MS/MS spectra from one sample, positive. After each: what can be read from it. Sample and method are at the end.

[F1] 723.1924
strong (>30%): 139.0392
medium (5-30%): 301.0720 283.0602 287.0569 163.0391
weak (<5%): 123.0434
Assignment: Best ion formula, uncertain: C36H35O16+. Retention 125 s.
Peaks: m/z 123.0434 C7H7O2+; m/z 139.0392 C7H7O3+; m/z 163.0391 C9H7O3+; m/z 283.0602 C16H11O5+; m/z 301.0720 C16H13O6+

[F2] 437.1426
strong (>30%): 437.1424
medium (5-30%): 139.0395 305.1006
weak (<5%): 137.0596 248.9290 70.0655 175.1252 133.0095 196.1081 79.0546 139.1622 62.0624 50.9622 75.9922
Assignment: Mass differences fit C5H8O4 to 305.1006. Low-mass fragments fit 139.0395 C7H7O3+, 79.0546 C6H7+, 70.0655 C4H8N+. Often a marker: 70.0655 (proline immonium); isomers are possible. No formula scored well. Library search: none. Retention 141 s.

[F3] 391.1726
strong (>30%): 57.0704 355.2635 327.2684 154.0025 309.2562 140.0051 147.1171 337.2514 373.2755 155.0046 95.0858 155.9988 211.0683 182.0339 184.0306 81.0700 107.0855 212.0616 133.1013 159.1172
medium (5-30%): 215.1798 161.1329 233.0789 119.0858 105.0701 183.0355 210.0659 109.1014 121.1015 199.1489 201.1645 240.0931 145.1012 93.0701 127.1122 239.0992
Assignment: Best ion formula, uncertain: C19H28NaO7+. Retention 310 s.
Peaks: m/z 57.0704 C4H9+; m/z 81.0700 C6H9+; m/z 93.0701 C7H9+; m/z 95.0858 C7H11+; m/z 105.0701 C8H9+; m/z 107.0855 C8H11+; m/z 109.1014 C8H13+; m/z 119.0858 C9H11+; m/z 121.1015 C9H13+; m/z 127.1122 C8H15O+; m/z 133.1013 C10H13+; m/z 145.1012 C11H13+; m/z 147.1171 C11H15+; m/z 159.1172 C12H15+; m/z 161.1329 C12H17+; m/z 199.1489 C15H19+; m/z 201.1645 C15H21+; m/z 215.1798 C16H23+; m/z 233.0789 C11H14NaO4+

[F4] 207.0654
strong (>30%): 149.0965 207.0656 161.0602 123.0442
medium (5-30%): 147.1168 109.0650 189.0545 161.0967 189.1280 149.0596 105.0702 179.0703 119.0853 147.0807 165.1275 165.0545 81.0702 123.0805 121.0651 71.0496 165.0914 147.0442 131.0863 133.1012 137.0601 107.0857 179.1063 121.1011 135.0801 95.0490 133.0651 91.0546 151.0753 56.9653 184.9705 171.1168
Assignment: The ion is C11H11O4+. Retention 83 s.
Peaks: m/z 71.0496 C4H7O+; m/z 91.0546 C7H7+; m/z 95.0490 C6H7O+; m/z 105.0702 C8H9+; m/z 107.0857 C8H11+ (C3O4 lost); m/z 109.0650 C7H9O+ (C4H2O3 lost); m/z 119.0853 C9H11+ (C2O4 lost); m/z 121.0651 C8H9O+ (C3H2O3 lost); m/z 123.0442 C7H7O2+ (C4H4O2 lost); m/z 123.0805 C8H11O+ (C3O3 lost); m/z 133.0651 C9H9O+ (C2H2O3 lost); m/z 135.0801 C9H11O+ (C2O3 lost); m/z 137.0601 C8H9O2+ (C3H2O2 lost); m/z 147.0442 C9H7O2+ (C2H4O2 lost); m/z 149.0596 C9H9O2+ (C2H2O2 lost); m/z 151.0753 C9H11O2+ (C2O2 lost); m/z 161.0602 C10H9O2+ (CH2O2 lost); m/z 165.0545 C9H9O3+ (C2H2O lost); m/z 179.0703 C10H11O3+ (CO lost); m/z 189.0545 C11H9O3+ (H2O lost); m/z 207.0656 precursor

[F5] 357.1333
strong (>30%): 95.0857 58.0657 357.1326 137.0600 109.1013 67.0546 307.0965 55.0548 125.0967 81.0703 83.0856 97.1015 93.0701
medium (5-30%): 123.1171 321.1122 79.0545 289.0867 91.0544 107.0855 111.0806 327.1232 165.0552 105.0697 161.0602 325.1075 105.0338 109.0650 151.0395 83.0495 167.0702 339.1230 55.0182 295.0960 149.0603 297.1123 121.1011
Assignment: Best ion formula, uncertain: C20H21O6+. A better scan would help confirm this. Retention 268 s.
Peaks: m/z 55.0182 C3H3O+; m/z 55.0548 C4H7+; m/z 67.0546 C5H7+; m/z 79.0545 C6H7+; m/z 81.0703 C6H9+; m/z 83.0495 C5H7O+; m/z 83.0856 C6H11+; m/z 91.0544 C7H7+; m/z 93.0701 C7H9+; m/z 95.0857 C7H11+; m/z 97.1015 C7H13+; m/z 105.0338 C7H5O+; m/z 105.0697 C8H9+; m/z 107.0855 C8H11+; m/z 109.0650 C7H9O+; m/z 109.1013 C8H13+; m/z 111.0806 C7H11O+; m/z 121.1011 C9H13+; m/z 123.1171 C9H15+; m/z 125.0967 C8H13O+; m/z 137.0600 C8H9O2+; m/z 149.0603 C9H9O2+; m/z 151.0395 C8H7O3+; m/z 161.0602 C10H9O2+; m/z 165.0552 C9H9O3+; m/z 167.0702 C9H11O3+; m/z 289.0867 C19H13O3+ (CH8O3 lost); m/z 295.0960 C18H15O4+ (C2H6O2 lost); m/z 297.1123 C18H17O4+ (C2H4O2 lost); m/z 307.0965 C19H15O4+ (CH6O2 lost); m/z 321.1122 C20H17O4+ (2 H2O lost); m/z 325.1075 C19H17O5+ (CH4O lost); m/z 327.1232 C19H19O5+ (CH2O lost); m/z 339.1230 C20H19O5+ (H2O lost); m/z 357.1326 precursor

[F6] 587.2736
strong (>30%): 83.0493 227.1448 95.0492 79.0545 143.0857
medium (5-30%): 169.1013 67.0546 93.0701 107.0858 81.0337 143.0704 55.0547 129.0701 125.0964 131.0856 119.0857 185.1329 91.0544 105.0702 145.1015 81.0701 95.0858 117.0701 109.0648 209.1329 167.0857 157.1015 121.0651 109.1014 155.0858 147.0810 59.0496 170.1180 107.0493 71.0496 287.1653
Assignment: Best ion formula, uncertain: C28H43O13+. Retention 301 s.
Peaks: m/z 55.0547 C4H7+; m/z 59.0496 C3H7O+; m/z 67.0546 C5H7+; m/z 71.0496 C4H7O+; m/z 79.0545 C6H7+; m/z 81.0337 C5H5O+; m/z 81.0701 C6H9+; m/z 83.0493 C5H7O+; m/z 91.0544 C7H7+; m/z 93.0701 C7H9+; m/z 95.0492 C6H7O+; m/z 95.0858 C7H11+; m/z 105.0702 C8H9+; m/z 107.0493 C7H7O+; m/z 107.0858 C8H11+; m/z 109.0648 C7H9O+; m/z 109.1014 C8H13+; m/z 117.0701 C9H9+; m/z 119.0857 C9H11+; m/z 121.0651 C8H9O+; m/z 125.0964 C8H13O+; m/z 129.0701 C10H9+; m/z 131.0856 C10H11+; m/z 143.0704 C7H11O3+; m/z 143.0857 C11H11+; m/z 145.1015 C11H13+; m/z 147.0810 C10H11O+; m/z 155.0858 C12H11+; m/z 157.1015 C12H13+; m/z 167.0857 C13H11+; m/z 169.1013 C13H13+; m/z 185.1329 C14H17+; m/z 209.1329 C16H17+; m/z 287.1653 C18H23O3+

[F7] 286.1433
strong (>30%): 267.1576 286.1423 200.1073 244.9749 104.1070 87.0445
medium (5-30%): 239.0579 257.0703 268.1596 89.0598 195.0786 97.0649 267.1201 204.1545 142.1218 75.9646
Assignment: Best ion formula, uncertain: C17H20NO3+. Retention 93 s.

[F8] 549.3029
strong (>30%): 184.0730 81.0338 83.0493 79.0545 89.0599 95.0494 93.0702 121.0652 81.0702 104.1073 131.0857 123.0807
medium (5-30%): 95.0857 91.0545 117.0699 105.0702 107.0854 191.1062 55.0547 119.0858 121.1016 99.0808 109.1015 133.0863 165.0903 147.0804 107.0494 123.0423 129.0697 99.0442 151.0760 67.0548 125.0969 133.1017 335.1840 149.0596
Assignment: Low-mass fragments fit 151.0760 C9H11O2+, 133.1017 C10H13+, 133.0863 C6H13O3+, 131.0857 C10H11+, 129.0697 C10H9+, 125.0969 C8H13O+, 123.0807 C8H11O+, 121.1016 C9H13+, 121.0652 C8H9O+, 119.0858 C9H11+, 117.0699 C9H9+, 109.1015 C8H13+, 107.0854 C8H11+, 107.0494 C7H7O+, 105.0702 C8H9+, 104.1073 C5H14NO+, 99.0808 C6H11O+, 99.0442 C5H7O2+, 95.0857 C7H11+, 95.0494 C6H7O+, 93.0702 C7H9+, 91.0545 C7H7+, 89.0599 C4H9O2+, 83.0493 C5H7O+, 81.0702 C6H9+, 81.0338 C5H5O+, 79.0545 C6H7+, 67.0548 C5H7+, 55.0547 C4H7+. Often a marker: 133.0863 (polyethylene glycol unit), 104.1073 (choline), 91.0545 (benzyl or tropylium); isomers are possible. Tentative formulas, best first: C26H49N2O6S2+, score 0.20. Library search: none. Retention 273 s.

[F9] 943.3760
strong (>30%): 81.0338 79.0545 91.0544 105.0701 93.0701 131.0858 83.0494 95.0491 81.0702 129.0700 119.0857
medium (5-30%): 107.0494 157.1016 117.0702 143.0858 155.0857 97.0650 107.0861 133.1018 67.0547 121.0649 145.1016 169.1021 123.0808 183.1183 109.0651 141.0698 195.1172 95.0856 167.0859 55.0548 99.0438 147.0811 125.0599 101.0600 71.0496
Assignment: Low-mass fragments fit 169.1021 C13H13+, 157.1016 C12H13+, 155.0857 C12H11+, 145.1016 C11H13+, 143.0858 C11H11+, 141.0698 C11H9+, 133.1018 C10H13+, 131.0858 C10H11+, 129.0700 C10H9+, 125.0599 C7H9O2+, 123.0808 C8H11O+, 121.0649 C8H9O+, 119.0857 C9H11+, 117.0702 C9H9+, 109.0651 C7H9O+, 107.0861 C8H11+, 107.0494 C7H7O+, 105.0701 C8H9+, 101.0600 C5H9O2+, 97.0650 C6H9O+, 95.0856 C7H11+, 95.0491 C6H7O+, 93.0701 C7H9+, 91.0544 C7H7+, 83.0494 C5H7O+, 81.0702 C6H9+, 81.0338 C5H5O+, 79.0545 C6H7+, 71.0496 C4H7O+, 67.0547 C5H7+, 55.0548 C4H7+. Often a marker: 91.0544 (benzyl or tropylium); isomers are possible. No formula scored well. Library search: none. Retention 318 s.

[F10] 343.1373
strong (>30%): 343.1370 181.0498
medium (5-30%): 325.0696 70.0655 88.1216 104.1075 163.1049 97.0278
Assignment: Low-mass fragments fit 104.1075 C5H14NO+, 70.0655 C4H8N+. Often a marker: 70.0655 (proline immonium); isomers are possible. No formula scored well. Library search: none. Retention 45 s.

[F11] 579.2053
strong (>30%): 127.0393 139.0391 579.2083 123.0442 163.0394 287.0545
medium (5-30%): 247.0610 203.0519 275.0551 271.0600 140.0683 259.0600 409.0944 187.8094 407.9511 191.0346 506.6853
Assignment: Best ion formula, uncertain: C26H36NaO13+. Retention 110 s.
Peaks: m/z 123.0442 C7H7O2+; m/z 127.0393 C6H7O3+; m/z 139.0391 C7H7O3+; m/z 163.0394 C9H7O3+; m/z 191.0346 C10H7O4+; m/z 247.0610 C13H11O5+; m/z 259.0600 C14H11O5+; m/z 271.0600 C15H11O5+; m/z 275.0551 C14H11O6+; m/z 287.0545 C15H11O6+; m/z 409.0944 C13H22NaO13+; m/z 579.2083 precursor

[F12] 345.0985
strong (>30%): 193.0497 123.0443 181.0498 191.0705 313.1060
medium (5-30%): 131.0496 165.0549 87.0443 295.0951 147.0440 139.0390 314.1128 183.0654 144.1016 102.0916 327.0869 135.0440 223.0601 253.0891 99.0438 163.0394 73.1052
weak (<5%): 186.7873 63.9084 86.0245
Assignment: Low-mass fragments fit 139.0390 C7H7O3+, 123.0443 C7H7O2+, 102.0916 C5H12NO+, 87.0443 C4H7O2+. No formula scored well. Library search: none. Retention 108 s.

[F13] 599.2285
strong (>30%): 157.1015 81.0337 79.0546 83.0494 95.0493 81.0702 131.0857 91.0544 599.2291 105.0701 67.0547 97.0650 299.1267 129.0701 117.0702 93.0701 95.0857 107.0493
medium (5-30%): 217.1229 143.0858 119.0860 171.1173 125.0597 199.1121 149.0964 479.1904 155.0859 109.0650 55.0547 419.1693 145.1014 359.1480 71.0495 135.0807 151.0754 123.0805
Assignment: Low-mass fragments fit 171.1173 C13H15+, 157.1015 C12H13+, 155.0859 C12H11+, 149.0964 C10H13O+, 145.1014 C11H13+, 143.0858 C11H11+, 135.0807 C9H11O+, 131.0857 C10H11+, 129.0701 C10H9+, 125.0597 C7H9O2+, 123.0805 C8H11O+, 119.0860 C9H11+, 117.0702 C9H9+, 109.0650 C7H9O+, 107.0493 C7H7O+, 105.0701 C8H9+, 97.0650 C6H9O+, 95.0857 C7H11+, 95.0493 C6H7O+, 93.0701 C7H9+, 91.0544 C7H7+, 83.0494 C5H7O+, 81.0702 C6H9+, 81.0337 C5H5O+, 79.0546 C6H7+, 71.0495 C4H7O+, 67.0547 C5H7+, 55.0547 C4H7+. Often a marker: 91.0544 (benzyl or tropylium); isomers are possible. Tentative formulas, best first: C35H35O9+, score 0.48; C23H39N2O16+, score 0.47. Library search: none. Retention 269 s.

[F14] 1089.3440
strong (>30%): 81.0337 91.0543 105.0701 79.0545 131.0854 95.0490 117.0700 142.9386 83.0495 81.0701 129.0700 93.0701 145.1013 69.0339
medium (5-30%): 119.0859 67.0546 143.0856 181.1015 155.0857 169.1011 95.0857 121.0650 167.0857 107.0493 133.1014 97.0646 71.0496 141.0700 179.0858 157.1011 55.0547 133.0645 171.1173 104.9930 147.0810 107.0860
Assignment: Low-mass fragments fit 171.1173 C13H15+, 169.1011 C13H13+, 157.1011 C12H13+, 155.0857 C12H11+, 145.1013 C11H13+, 143.0856 C11H11+, 141.0700 C11H9+, 133.1014 C10H13+, 131.0854 C10H11+, 129.0700 C10H9+, 121.0650 C8H9O+, 119.0859 C9H11+, 117.0700 C9H9+, 107.0860 C8H11+, 107.0493 C7H7O+, 105.0701 C8H9+, 95.0857 C7H11+, 95.0490 C6H7O+, 93.0701 C7H9+, 91.0543 C7H7+, 83.0495 C5H7O+, 81.0701 C6H9+, 81.0337 C5H5O+, 79.0545 C6H7+, 71.0496 C4H7O+, 69.0339 C4H5O+, 67.0546 C5H7+, 55.0547 C4H7+. Often a marker: 91.0543 (benzyl or tropylium); isomers are possible. No formula scored well. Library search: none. Retention 296 s.

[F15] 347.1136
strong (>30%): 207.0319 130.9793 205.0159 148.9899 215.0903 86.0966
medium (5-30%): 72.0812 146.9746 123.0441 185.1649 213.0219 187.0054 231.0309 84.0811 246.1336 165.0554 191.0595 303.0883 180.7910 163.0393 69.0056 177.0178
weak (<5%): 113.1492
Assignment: Low-mass fragments fit 123.0441 C7H7O2+, 86.0966 C5H12N+, 84.0811 C5H10N+, 72.0812 C4H10N+. Often a marker: 86.0966 (leucine or isoleucine immonium); isomers are possible. No formula scored well. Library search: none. Retention 38 s.

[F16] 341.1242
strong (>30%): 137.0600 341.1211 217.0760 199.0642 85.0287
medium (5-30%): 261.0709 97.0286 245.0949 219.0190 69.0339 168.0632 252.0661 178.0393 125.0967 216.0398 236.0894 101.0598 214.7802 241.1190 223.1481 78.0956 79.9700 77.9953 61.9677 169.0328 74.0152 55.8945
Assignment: Low-mass fragments fit 125.0967 C8H13O+, 101.0598 C5H9O2+, 97.0286 C5H5O2+, 85.0287 C4H5O2+, 69.0339 C4H5O+. No formula scored well. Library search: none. Retention 48 s.

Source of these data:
Source: Homo sapiens
Mass spectrometer: Q Exactive
Material: feces
Method: C18 RP-UHPLC Q Exactive positive
Extract: 90% methanol
Swab type: S2
Dataset: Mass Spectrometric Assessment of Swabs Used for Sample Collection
